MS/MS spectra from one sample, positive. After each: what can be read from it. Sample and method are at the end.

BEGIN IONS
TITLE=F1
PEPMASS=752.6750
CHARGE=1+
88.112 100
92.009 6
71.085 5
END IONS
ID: Best ion formula, uncertain: C46H90NO6+. Elutes at 22.5 min. CE 30.
Peak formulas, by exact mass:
71.085 C5H11+

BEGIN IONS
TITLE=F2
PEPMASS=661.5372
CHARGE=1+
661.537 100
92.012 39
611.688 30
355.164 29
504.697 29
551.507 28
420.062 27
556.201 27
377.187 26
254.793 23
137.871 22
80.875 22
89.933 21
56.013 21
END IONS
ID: The ion is C39H74NaO6+. This scan alone may not settle the call. Some main peaks are unassigned, so the spectrum may be mixed. Elutes at 22.5 min. CE 30.

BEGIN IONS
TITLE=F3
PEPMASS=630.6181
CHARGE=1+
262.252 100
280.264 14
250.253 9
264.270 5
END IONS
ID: A weak lead: Cer 42:2;O2, C42H81NO3, [M+H-H2O]+. Elutes at 22.5 min. CE 30.
Peak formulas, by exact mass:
280.264 C18H34NO+
262.252 C18H32N+
250.253 C17H32N+

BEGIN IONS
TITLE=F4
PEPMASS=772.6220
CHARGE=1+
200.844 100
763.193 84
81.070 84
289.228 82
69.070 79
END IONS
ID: The ion is C44H87NO7P+. Likely class: Glycerophospholipids. This scan alone may not settle the call. Elutes at 22.5 min. CE 30.
Peak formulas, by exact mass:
81.070 C6H9+
69.070 C5H9+

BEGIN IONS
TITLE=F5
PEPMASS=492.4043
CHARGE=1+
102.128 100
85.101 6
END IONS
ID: Best ion formula, uncertain: C30H54NO4+. Elutes at 22.5 min. CE 30.
Peak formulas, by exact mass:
85.101 C6H13+

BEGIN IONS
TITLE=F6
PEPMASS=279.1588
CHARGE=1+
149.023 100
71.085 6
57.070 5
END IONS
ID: Tentatively MEHP, CCCCC(CC)COC(=O)c1ccccc1C(=O)O (C16H22O4, [M+H]+). Likely class: Benzene and substituted derivatives. Elutes at 22.5 min. CE 30.
Ranked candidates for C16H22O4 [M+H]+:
MEHP, CCCCC(CC)COC(=O)c1ccccc1C(=O)O 66%
Octyl hydrogen phthalate, CCCCCCCCOC(=O)c1ccccc1C(=O)O 4%
not listed 30%
Peak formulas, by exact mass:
149.023 C8H5O3+
71.085 C5H11+
57.070 C4H9+

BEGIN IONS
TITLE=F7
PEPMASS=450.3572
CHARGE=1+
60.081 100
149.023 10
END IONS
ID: The ion is C27H48NO4+. This scan alone may not settle the call. Elutes at 22.5 min. CE 30.
Peak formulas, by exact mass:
149.023 C8H5O3+
60.081 C3H10N+

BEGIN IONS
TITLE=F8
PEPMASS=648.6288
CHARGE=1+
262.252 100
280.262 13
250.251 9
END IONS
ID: A weak lead: Cer 42:2;O2, C42H81NO3, [M+H]+. Elutes at 22.5 min. CE 30.
Peak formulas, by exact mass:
280.262 C18H34NO+
262.252 C18H32N+

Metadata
Sample origin: Mus musculus
MS platform: Thermo Q Exactive Orbitrap
Sample metadata: dose: 100 uM; treatment: odd-chain fatty acid mix (FA 15:0, FA 17:0); material: differentiated adipocytes (cultured cells); genotype: wild type; strain: 3T3-L1; time: 96 h
Title: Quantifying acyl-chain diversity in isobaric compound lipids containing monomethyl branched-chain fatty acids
